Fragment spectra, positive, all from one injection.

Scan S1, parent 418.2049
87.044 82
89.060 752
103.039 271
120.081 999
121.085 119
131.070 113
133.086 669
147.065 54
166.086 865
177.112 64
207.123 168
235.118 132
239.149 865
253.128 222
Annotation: Low-mass fragments fit 131.070 C6H11O3+, 120.081 C8H10N+, 103.039 C4H7O3+, 89.060 C4H9O2+, 87.044 C4H7O2+. tR 34 s.

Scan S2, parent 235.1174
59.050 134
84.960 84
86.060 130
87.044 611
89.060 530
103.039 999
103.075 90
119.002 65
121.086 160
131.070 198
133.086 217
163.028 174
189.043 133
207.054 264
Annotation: Tentative composition C10H19O6+. tR 34 s.
Assigned peaks: 59.050 = C3H7O+; 87.044 = C4H7O2+; 89.060 = C4H9O2+; 103.039 = C4H7O3+; 103.075 = C5H11O2+; 121.086 = C5H13O3+; 131.070 = C6H11O3+
Structure candidates, most likely first: O=C1COCCOCCOCCOCCO1 as [M+H]+ (in silico): 11%; O=C(CO)OCCOCCOCCOCCO as [M+H-H2O]+: 3%; not listed: 86%

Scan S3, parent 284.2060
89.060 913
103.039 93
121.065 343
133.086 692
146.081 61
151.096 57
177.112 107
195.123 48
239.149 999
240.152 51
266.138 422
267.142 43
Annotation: Tentatively 3,6,9,12,15-Pentaoxaheptadecan-1-ol, CCOCCOCCOCCOCCOCCO (C12H26O6, [M+NH4]+). Likely class: Organooxygen compounds. tR 35 s.
Assigned peaks: 89.060 = C4H9O2+; 103.039 = C4H7O3+; 121.065 = C8H9O+; 151.096 = C6H15O4+; 195.123 = C8H19O5+ loss of C4H11NO; 239.149 = C10H23O6+ loss of C2H7N
Structure candidates for C12H26O6 [M+NH4]+, most likely first: 3,6,9,12,15-Pentaoxaheptadecan-1-ol, CCOCCOCCOCCOCCOCCO: 52%; not listed: 48%

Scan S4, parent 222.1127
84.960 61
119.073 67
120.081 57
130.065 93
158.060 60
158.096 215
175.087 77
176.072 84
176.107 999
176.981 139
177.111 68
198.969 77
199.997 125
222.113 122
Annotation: C12H16NO3+; most likely C12H15NO3 as [M+H]+. No structure assigned. tR 35 s.
Assigned peaks: 120.081 = C8H10N+; 130.065 = C9H8N+ loss of C3H8O3; 158.060 = C10H8NO+ loss of C2H8O2; 158.096 = C11H12N+ loss of CH2O2 + H2O; 176.107 = C11H14NO+ loss of CH2O2; 222.113 = C12H16NO3+ (precursor)

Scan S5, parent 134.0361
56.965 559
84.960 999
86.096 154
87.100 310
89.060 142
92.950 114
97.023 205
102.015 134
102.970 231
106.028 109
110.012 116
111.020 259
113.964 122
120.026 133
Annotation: Probably not a sample metabolite as such: calcium adduct ion, CaC2H10N2O2+. tR 35 s.

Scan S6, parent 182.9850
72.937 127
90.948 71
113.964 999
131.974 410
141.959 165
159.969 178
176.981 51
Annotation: Likely inorganic or metal-containing ion. tR 36 s.

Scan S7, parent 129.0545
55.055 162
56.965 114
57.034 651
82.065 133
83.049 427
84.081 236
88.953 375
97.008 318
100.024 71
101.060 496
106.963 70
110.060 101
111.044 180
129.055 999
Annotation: Losses from the precursor: H2O to 111.044, CO to 101.060, CH2O2 to 83.049, C2H2O3 to 55.055. Low-mass fragments fit 111.044 C6H7O2+, 101.060 C5H9O2+, 83.049 C5H7O+, 57.034 C3H5O+, 55.055 C4H7+. tR 36 s.

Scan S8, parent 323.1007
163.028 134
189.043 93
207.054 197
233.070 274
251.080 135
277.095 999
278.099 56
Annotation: Likely metal adduct ion. tR 37 s.

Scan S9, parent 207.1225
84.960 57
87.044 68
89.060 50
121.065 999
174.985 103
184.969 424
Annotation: Tentative composition C9H19O5+. tR 37 s.
Assigned peaks: 87.044 = C4H7O2+; 89.060 = C4H9O2+; 121.065 = C8H9O+ loss of CH10O4

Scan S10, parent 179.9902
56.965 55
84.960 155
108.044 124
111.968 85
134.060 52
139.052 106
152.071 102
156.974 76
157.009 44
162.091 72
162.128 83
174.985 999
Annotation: Likely inorganic or metal-containing ion. A better scan would help confirm this. tR 40 s.

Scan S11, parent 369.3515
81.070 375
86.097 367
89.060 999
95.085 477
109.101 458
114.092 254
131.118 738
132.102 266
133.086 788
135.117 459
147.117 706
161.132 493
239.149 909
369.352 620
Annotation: Low-mass fragments fit 161.132 C12H17+, 147.117 C11H15+, 135.117 C10H15+, 132.102 C6H14NO2+, 131.118 C6H15N2O+, 114.092 C6H12NO+, 109.101 C8H13+, 95.085 C7H11+, 89.060 C4H9O2+, 86.097 C5H12N+, 81.070 C6H9+. tR 41 s.

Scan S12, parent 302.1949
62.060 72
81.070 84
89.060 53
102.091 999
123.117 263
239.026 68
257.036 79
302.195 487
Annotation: Tentatively CC1(C)CC(OC(=O)CCC(=O)O)CC(C)(C)N1CCO (C15H27NO5, [M+H]+). tR 42 s.
Assigned peaks: 62.060 = C2H8NO+; 81.070 = C6H9+; 89.060 = C4H9O2+; 102.091 = C5H12NO+; 123.117 = C9H15+; 302.195 = C15H28NO5+ (precursor)
Structure candidates for C15H27NO5 [M+H]+, most likely first: CC1(C)CC(OC(=O)CCC(=O)O)CC(C)(C)N1CCO: 63%; CC1(C)CC(O)CC(C)(C)N1CCOC(=O)CCC(=O)O: 5%; CCON1C(C)(C)CC(OC(=O)CCC(=O)O)CC1(C)C: 4%; CC(O)N1C(C)(C)CC(OC(=O)CCC(=O)O)CC1(C)C: 3%; not listed: 25%

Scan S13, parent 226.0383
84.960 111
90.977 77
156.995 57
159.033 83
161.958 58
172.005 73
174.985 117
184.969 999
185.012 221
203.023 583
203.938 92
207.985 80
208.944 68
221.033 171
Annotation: Likely metal adduct ion. tR 42 s.

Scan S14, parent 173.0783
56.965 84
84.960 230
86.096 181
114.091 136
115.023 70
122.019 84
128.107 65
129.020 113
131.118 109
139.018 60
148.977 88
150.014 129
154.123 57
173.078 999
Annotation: No confident match or formula. tR 42 s.

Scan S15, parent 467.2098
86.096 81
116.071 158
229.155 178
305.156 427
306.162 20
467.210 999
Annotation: Losses from the precursor: C6H10O5 to 305.156. Low-mass fragments fit 116.071 C5H10NO2+, 86.096 C5H12N+. tR 43 s.

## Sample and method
Sample origin: Homo sapiens
Instrument: Q Exactive
Study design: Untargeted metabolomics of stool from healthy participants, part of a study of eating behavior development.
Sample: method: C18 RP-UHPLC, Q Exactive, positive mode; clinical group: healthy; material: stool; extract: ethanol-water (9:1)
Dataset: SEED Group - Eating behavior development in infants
Keywords: Metabolomics
Repository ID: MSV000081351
